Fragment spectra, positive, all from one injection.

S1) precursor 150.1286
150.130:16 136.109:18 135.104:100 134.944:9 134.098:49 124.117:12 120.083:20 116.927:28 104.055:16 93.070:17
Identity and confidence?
Ion formula probably C10H16N+. Confidence 0.90. Eluted at 73 s.
Annotated peaks: m/z 93.070 C7H9+ (loss of C3H7N); m/z 134.098 C9H12N+ (loss of CH4)

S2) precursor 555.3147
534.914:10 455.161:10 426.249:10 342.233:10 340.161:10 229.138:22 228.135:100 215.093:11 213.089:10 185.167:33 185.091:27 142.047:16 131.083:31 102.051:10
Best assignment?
Ion formula probably C30H43N4O6+. This spectrum alone may not be enough to confirm it. Confidence 0.64. Eluted at 149 s.
Annotated peaks: m/z 131.083 C5H11N2O2+; m/z 185.091 C8H13N2O3+

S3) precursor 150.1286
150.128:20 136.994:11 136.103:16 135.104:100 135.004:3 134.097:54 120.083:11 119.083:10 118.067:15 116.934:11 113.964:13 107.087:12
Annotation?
Ion formula probably C10H16N+. A better scan would help confirm this. Confidence 0.79. Eluted at 165 s.
Annotated peaks: m/z 134.097 C9H12N+ (loss of CH4); m/z 150.128 precursor

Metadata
Species named by the depositors: Scleractinia
Mass spectrometer: maXis
Preparation in this study: Scrapings from ARMS units extracted and analysed by LC-MS/MS on a Bruker maXis qTOF.
This injection: method: maXis qTOF LC-MS; setting: coral reef with pH gradient, Papua New Guinea; material: ARMS unit scrapings
Data set: Papua New Guinea pH gradient ARMS
